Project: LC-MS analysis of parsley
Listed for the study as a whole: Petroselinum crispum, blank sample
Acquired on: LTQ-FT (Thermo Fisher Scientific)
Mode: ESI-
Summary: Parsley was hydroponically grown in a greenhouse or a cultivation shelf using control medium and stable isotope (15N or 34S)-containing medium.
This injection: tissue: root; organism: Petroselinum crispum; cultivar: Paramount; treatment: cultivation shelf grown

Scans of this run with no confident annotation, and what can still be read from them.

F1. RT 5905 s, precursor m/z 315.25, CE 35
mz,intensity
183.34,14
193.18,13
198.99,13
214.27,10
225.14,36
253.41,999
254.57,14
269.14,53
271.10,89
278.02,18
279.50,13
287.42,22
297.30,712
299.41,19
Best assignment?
Tentative composition C18H35O4-. This scan alone may not settle the call.

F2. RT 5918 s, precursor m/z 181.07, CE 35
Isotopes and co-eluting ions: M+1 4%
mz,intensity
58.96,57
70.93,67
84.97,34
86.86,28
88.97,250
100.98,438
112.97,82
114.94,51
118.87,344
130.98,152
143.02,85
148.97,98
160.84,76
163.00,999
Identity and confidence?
Tentative composition C6H13O6-. This scan alone may not settle the call.

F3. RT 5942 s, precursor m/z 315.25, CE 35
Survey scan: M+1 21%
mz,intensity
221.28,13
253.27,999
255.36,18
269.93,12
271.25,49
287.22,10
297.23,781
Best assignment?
Composition C18H35O4-; not identified further. This scan alone may not settle the call.

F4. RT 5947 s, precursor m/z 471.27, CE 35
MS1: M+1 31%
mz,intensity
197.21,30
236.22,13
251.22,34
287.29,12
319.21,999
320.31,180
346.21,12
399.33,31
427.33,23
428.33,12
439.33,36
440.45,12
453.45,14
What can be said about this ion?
Tentative composition C28H39O6-. This scan alone may not settle the call. Estimated probability 0.75.

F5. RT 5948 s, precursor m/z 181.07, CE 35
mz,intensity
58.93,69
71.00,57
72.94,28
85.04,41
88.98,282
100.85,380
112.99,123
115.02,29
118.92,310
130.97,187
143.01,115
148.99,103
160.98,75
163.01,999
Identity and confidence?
Composition C6H13O6-; not identified further. This scan alone may not settle the call.

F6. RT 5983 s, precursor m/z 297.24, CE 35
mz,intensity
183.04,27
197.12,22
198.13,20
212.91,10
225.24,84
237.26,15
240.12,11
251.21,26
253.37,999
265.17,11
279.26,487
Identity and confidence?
Tentative composition C18H33O3-. This scan alone may not settle the call.

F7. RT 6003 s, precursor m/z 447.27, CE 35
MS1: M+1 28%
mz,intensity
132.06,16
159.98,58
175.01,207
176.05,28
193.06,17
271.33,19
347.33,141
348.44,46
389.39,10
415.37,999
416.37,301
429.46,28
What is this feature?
Composition C26H39O6-; not identified further. This scan alone may not settle the call.

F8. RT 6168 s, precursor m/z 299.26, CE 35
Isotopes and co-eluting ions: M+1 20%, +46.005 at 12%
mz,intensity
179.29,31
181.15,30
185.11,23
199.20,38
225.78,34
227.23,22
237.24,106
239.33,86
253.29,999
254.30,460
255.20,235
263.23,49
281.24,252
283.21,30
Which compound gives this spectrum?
Tentative composition C18H35O3-. This scan alone may not settle the call.

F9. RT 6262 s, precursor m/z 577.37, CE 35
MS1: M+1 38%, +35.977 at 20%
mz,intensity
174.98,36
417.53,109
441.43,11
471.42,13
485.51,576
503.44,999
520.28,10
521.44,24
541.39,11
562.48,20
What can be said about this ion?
Tentative composition C33H53O8-. This scan alone may not settle the call.

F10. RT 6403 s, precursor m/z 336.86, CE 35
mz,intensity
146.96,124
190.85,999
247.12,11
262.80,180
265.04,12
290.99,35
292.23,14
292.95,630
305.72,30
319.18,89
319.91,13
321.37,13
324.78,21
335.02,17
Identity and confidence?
Reads as inorganic or metal-containing ion. This scan alone may not settle the call. Estimated probability 0.78.
